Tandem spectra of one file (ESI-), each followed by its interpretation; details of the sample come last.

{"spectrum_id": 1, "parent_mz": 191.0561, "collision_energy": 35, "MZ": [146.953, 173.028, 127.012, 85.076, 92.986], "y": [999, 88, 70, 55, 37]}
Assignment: Ion formula probably C7H11O6-. Some main peaks are unassigned, so the spectrum may be mixed. The spectrum may be mixed. tR 394 s.

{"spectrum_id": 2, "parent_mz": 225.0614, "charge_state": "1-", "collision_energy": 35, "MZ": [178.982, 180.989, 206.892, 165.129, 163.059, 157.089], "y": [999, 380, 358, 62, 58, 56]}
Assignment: Ion formula probably C7H13O8-. A better scan would help confirm this. Some main peaks are unassigned, so the spectrum may be mixed. tR 397 s.

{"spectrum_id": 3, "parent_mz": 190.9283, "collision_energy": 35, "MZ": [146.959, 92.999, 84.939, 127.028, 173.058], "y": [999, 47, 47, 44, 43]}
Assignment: Likely inorganic or metal-containing ion. A better scan would help confirm this. The spectrum may be mixed. tR 350 s.

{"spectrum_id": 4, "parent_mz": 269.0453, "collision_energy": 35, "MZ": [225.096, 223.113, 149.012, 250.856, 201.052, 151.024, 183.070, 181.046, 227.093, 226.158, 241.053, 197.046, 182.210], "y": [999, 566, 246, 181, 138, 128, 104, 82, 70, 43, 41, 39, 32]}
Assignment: Ion formula probably C15H9O5-. Some main peaks are unassigned, so the spectrum may be mixed. tR 414 s.

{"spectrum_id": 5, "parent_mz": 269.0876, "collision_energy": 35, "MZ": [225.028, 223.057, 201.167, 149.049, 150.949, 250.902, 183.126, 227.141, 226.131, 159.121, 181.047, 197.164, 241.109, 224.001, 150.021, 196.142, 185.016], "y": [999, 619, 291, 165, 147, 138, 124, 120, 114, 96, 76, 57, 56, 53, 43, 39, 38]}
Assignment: Ion formula probably C9H17O9-. Another ion of the same compound would help confirm this. Some main peaks are unassigned, so the spectrum may be mixed. The spectrum may be mixed. tR 361 s.

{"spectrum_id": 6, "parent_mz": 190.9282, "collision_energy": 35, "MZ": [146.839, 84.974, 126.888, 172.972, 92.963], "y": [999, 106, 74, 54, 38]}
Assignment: Likely inorganic or metal-containing ion. The spectrum may be mixed. tR 388 s.

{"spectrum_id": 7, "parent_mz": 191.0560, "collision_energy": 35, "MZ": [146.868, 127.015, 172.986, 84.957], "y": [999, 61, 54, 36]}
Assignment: Ion formula probably C7H11O6-. A better scan would help confirm this. Some main peaks are unassigned, so the spectrum may be mixed. The spectrum may be mixed. tR 358 s.

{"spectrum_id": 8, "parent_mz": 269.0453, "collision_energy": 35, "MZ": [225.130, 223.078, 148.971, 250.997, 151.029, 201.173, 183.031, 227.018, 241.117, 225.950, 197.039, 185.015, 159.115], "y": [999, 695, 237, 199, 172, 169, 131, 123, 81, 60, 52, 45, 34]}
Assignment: Ion formula probably C15H9O5-. A better scan would help confirm this. Some main peaks are unassigned, so the spectrum may be mixed. tR 379 s.

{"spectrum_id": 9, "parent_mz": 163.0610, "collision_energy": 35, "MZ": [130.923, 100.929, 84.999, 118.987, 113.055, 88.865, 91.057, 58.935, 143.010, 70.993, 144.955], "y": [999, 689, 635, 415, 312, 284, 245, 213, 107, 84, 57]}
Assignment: Ion formula probably C6H11O5-. Some main peaks are unassigned, so the spectrum may be mixed. tR 382 s.

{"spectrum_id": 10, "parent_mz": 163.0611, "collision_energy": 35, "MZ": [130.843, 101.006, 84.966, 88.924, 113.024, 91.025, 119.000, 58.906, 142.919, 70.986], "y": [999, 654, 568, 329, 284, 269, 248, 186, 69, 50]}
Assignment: Ion formula C6H11O5-; adduct and structure open. Some main peaks are unassigned, so the spectrum may be mixed. The spectrum may be mixed. tR 346 s.

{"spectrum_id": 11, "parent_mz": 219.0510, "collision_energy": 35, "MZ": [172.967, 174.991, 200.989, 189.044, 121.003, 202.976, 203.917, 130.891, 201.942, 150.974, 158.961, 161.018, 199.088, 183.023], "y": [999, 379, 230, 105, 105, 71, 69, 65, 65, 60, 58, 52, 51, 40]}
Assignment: Ion formula probably C8H11O7-. A better scan would help confirm this. Some main peaks are unassigned, so the spectrum may be mixed. tR 398 s.

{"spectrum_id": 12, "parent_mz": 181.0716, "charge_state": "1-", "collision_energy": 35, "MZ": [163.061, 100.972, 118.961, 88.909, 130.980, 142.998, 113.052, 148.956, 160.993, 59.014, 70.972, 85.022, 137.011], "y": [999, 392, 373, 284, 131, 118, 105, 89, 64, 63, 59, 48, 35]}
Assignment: [M-H]- of C6H14O6; a weak lead is Mannitol, OCC(O)C(O)C(O)C(O)CO or something close to it. Some main peaks are unassigned, so the spectrum may be mixed. tR 381 s.

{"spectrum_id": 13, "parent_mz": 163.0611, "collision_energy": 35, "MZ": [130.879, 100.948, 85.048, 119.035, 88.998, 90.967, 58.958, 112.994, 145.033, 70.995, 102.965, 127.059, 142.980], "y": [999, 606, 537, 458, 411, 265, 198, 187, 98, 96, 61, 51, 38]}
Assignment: Ion formula probably C6H11O5-. Some main peaks are unassigned, so the spectrum may be mixed. tR 417 s.

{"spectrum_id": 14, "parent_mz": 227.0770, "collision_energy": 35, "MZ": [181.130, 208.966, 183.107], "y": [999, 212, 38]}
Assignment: Ion formula probably C7H15O8-. Another ion of the same compound would help confirm this. Some main peaks are unassigned, so the spectrum may be mixed. tR 361 s.

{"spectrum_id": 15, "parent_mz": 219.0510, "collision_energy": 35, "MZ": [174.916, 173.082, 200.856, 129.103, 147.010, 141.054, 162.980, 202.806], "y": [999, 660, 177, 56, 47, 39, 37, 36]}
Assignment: Ion formula probably C8H11O7-. Some main peaks are unassigned, so the spectrum may be mixed. The spectrum may be mixed. tR 362 s.

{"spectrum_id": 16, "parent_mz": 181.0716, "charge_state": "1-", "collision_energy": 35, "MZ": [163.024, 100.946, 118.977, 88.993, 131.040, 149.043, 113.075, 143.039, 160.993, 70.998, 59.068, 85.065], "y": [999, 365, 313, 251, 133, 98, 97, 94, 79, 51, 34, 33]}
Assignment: Ion formula probably C6H13O6-. Some main peaks are unassigned, so the spectrum may be mixed. tR 411 s.

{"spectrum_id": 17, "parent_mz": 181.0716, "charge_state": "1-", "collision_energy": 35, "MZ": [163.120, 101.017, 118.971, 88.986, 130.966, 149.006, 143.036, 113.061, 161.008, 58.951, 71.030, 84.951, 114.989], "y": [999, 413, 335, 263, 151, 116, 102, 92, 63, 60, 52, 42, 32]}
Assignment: Ion formula probably C6H13O6-. Some main peaks are unassigned, so the spectrum may be mixed. tR 346 s.

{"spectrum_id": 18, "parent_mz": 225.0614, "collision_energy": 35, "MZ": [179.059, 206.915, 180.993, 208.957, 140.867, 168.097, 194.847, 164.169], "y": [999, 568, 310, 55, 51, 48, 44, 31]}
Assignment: Ion formula probably C7H13O8-. tR 365 s.

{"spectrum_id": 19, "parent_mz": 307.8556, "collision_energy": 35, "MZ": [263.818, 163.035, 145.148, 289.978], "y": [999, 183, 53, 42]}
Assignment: Likely inorganic or metal-containing ion. A better scan would help confirm this. tR 354 s.

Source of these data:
Listed for the study as a whole: Petroselinum crispum, blank sample
MS platform: LTQ-FT (Thermo Fisher Scientific)
This injection: organism: Petroselinum crispum; treatment: greenhouse grown, 34S labeled; cultivar: Paramount
Data set: LC-MS analysis of parsley
